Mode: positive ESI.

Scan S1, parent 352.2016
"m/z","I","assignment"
"352.2007","100","precursor"
"324.2056","44","C20H26N3O+ (CO lost)"
"307.1787","12",""
"119.9797","2",""
What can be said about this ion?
Ion C21H26N3O2+, likely [M+H]+ of C21H25N3O2; structure open. RT 5.6 min.
Structure candidates for C21H25N3O2 [M+H]+, most likely first: CC1(C)C2Nc3ccccc3C2CC23NC(=O)C4(CCCN4C2=O)CC31: 0.10; something else: 0.90

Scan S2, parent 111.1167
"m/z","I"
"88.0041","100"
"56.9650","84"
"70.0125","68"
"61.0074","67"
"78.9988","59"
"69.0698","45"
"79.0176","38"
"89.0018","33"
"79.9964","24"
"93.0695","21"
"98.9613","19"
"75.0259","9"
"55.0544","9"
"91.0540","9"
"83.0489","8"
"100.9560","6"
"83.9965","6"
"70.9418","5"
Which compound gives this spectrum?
Tentative composition C8H15+. Possibly formed in the source. Some main peaks are unassigned, so the spectrum may be mixed. RT 5.6 min.

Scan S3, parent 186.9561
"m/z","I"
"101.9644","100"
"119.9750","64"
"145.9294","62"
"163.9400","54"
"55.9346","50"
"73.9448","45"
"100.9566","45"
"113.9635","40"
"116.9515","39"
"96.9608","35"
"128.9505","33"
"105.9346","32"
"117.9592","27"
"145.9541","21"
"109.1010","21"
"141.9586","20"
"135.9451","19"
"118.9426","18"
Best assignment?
Likely inorganic or metal-containing ion. RT 5.6 min.

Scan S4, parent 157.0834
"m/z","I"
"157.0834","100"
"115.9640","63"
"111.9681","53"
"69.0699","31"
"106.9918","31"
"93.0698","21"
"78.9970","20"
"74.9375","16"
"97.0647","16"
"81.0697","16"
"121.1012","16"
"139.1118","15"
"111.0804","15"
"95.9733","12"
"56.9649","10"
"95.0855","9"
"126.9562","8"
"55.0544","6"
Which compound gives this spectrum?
Tentative composition C6H14NaO3+. Another ion of the same compound would help confirm this. Some main peaks are unassigned, so the spectrum may be mixed. RT 5.6 min.

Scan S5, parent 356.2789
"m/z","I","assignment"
"161.0957","100","C11H13O+"
"249.1843","90",""
"177.0907","43","C11H13O2+"
"176.1193","32","C12H16O+•"
"118.0773","17","C9H10+•"
"250.1883","7",""
"175.1119","6","C12H15O+"
"162.0995","6",""
"160.1243","5",""
What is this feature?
Tentatively 1,4-bis(2-tert-butylperoxypropan-2-yl)benzene, CC(C)(C)OOC(C)(C)c1ccc(C(C)(C)OOC(C)(C)C)cc1 (C20H34O4, [M+NH4]+). RT 5.6 min.
Structure candidates for C20H34O4 [M+NH4]+, most likely first: 1,4-bis(2-tert-butylperoxypropan-2-yl)benzene, CC(C)(C)OOC(C)(C)c1ccc(C(C)(C)OOC(C)(C)C)cc1: 0.57; something else: 0.43

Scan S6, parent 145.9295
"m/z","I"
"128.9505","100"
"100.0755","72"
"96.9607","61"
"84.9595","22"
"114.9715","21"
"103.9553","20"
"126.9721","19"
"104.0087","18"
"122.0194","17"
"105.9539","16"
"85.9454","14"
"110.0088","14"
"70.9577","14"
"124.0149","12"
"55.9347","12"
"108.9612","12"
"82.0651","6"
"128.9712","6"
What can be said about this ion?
Probably not a sample metabolite as such: iron adduct ion, FeC2H2O4+. RT 5.6 min.

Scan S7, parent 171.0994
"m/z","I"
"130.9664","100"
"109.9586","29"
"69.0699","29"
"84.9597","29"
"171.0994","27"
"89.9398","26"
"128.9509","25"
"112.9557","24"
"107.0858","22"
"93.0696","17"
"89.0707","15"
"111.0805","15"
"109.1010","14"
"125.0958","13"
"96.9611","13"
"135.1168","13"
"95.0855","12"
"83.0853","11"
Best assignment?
Ion formula C7H16NaO3+; adduct and structure open. Another ion of the same compound would help confirm this. Some main peaks are unassigned, so the spectrum may be mixed. RT 5.6 min.

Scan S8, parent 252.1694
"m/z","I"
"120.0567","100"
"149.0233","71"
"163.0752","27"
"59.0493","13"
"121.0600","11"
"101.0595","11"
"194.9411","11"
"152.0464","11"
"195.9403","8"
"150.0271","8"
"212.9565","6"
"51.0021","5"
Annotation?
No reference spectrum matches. No confident formula. Fragments with one fitting formula: 101.0595 C5H9O2+, 59.0493 C3H7O+. RT 5.6 min.

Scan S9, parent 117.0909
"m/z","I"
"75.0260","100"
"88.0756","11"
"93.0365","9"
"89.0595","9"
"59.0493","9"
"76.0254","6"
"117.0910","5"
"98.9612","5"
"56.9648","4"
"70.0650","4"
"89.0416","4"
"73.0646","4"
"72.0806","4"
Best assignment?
Ion formula C6H13O2+; adduct and structure open. Another ion of the same compound would help confirm this. Some main peaks are unassigned, so the spectrum may be mixed. RT 5.6 min.

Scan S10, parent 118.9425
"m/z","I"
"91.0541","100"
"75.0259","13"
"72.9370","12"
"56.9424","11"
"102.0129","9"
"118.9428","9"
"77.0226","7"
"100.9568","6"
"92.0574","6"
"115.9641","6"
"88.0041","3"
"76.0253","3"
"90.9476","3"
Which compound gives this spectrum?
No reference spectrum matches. No confident formula. Precursor loses CH2O2 to 72.9370. RT 5.6 min.

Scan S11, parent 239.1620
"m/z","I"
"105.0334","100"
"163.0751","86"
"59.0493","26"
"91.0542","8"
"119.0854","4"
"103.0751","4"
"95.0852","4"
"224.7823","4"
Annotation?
Tentative composition C12H24NaO3+. This spectrum alone may not be enough to confirm it. RT 5.6 min.

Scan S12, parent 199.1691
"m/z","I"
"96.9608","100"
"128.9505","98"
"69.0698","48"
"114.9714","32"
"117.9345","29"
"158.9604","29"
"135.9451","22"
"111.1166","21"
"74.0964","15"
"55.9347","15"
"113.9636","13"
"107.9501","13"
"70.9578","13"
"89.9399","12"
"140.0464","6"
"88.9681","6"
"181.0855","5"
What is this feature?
Tentative composition C12H23O2+. Some main peaks are unassigned, so the spectrum may be mixed. RT 5.6 min.

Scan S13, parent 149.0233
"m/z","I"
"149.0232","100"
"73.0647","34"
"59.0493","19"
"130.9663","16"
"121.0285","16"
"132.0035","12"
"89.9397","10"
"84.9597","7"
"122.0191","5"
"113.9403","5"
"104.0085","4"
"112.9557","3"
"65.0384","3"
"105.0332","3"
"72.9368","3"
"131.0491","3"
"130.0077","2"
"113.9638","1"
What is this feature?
Tentative composition C8H5O3+. Possibly formed in the source. RT 5.6 min.

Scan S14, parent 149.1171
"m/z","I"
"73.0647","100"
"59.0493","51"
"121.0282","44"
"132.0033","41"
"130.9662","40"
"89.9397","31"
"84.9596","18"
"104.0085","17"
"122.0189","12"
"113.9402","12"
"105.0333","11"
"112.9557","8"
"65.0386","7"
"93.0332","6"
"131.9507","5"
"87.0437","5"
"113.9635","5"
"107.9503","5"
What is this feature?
Ion C7H17O3+, likely [M+H]+ of C7H16O3; structure open. RT 5.7 min.

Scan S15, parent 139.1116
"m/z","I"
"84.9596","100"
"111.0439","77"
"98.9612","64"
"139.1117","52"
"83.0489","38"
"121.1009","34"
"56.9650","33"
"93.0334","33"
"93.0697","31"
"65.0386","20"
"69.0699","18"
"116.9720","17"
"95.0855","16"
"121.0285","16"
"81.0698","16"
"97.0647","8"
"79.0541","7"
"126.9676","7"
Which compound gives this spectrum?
Ion formula C9H15O+; adduct and structure open. Some main peaks are unassigned, so the spectrum may be mixed. RT 5.7 min.

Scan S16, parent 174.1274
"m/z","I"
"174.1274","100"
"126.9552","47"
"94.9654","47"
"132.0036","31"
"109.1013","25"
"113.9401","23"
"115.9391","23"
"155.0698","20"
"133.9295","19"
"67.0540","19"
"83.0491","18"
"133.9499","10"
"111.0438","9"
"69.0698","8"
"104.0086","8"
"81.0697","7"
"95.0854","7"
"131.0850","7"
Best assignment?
Tentative composition C12H16N+. This scan alone may not settle the call. Some main peaks are unassigned, so the spectrum may be mixed. RT 5.7 min.

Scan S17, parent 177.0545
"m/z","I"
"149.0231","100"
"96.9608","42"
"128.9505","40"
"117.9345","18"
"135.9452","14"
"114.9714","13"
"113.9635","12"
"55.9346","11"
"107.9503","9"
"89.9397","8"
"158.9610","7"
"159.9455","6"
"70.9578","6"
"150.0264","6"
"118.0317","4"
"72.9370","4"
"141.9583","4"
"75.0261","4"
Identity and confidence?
Tentatively Monoethyl phthalate, CCOC(=O)c1ccccc1C(=O)O (C10H10O4, [M+H-H2O]+). Some main peaks are unassigned, so the spectrum may be mixed. RT 5.7 min.

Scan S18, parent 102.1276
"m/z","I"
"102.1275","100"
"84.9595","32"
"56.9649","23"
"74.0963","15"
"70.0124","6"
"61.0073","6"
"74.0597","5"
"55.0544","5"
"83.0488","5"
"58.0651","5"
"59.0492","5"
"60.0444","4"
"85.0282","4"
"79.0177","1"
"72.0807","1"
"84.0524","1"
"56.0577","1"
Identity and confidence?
Ion formula C6H16N+; adduct and structure open. RT 5.7 min.

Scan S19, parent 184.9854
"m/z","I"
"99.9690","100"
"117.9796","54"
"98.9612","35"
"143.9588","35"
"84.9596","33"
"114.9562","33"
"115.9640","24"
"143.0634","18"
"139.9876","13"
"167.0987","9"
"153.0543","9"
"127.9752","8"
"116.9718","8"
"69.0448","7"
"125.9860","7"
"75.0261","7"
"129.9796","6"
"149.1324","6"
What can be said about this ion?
Likely inorganic or metal-containing ion. RT 5.7 min.

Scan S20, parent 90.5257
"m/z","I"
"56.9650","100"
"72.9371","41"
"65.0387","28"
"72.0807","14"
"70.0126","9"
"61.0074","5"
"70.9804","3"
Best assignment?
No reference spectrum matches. No confident formula. RT 5.7 min.

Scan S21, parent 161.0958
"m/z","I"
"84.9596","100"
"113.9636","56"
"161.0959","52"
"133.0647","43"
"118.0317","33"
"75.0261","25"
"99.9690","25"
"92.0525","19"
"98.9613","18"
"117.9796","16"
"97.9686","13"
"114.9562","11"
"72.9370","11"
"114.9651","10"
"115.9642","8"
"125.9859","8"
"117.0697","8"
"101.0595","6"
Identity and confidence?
Tentative composition C11H13O+. This spectrum alone may not be enough to confirm it. Some main peaks are unassigned, so the spectrum may be mixed. RT 5.7 min.

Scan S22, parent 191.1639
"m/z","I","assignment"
"59.0493","100","C3H7O+"
"105.9628","46",""
"149.9519","19",""
"57.0701","18","C4H9+"
"154.9669","16",""
"113.9403","13",""
"131.9507","12",""
"174.0546","11",""
"125.9639","10",""
"126.9716","10",""
"101.0596","8","C5H9O2+ (C5H14O lost)"
"83.9297","5",""
"108.9614","4",""
"137.9636","4",""
"72.9368","4",""
"119.0490","3",""
"172.9772","3",""
"92.9663","3",""
What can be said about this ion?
Ion C10H23O3+, likely [M+H]+ of C10H22O3; structure open. Likely class: Organooxygen compounds. RT 5.7 min.
Structure candidates for C10H22O3 [M+H]+, most likely first: 1-(1-butoxypropan-2-yloxy)propan-2-ol, CCCCOCC(C)OCC(C)O: 0.18; 2-(2-butoxypropoxy)propan-1-ol, CCCCOC(C)COC(C)CO: 0.05; something else: 0.77

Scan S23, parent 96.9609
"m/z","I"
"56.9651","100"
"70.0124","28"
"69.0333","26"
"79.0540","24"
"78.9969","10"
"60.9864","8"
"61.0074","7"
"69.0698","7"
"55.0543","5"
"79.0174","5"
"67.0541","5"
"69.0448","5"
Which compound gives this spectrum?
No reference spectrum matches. No confident formula. RT 5.7 min.

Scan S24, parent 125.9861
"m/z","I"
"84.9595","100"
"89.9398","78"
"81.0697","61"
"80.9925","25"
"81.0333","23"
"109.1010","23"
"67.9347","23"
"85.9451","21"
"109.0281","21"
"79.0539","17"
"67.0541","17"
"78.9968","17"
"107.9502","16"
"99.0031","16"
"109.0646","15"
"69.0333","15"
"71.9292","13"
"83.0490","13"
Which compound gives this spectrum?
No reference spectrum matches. No confident formula. RT 5.7 min.

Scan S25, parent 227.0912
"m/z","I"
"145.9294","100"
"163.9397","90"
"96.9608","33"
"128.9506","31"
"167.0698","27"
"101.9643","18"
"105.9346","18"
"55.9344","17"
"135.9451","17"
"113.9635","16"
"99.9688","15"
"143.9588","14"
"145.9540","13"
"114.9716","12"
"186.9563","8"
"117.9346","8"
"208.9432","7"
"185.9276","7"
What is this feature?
Ion C11H15O5+, likely [M+H]+ of C11H14O5; structure open. Some main peaks are unassigned, so the spectrum may be mixed. RT 5.7 min.

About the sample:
Listed for the study as a whole: Aspergillaceae sp., Meruliaceae sp.
Acquired on: Q Exactive Plus
Method: reverse phase LC-MS/MS, Q Exactive Plus
Material: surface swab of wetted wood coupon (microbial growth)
Extract: ethanol swab extract
Data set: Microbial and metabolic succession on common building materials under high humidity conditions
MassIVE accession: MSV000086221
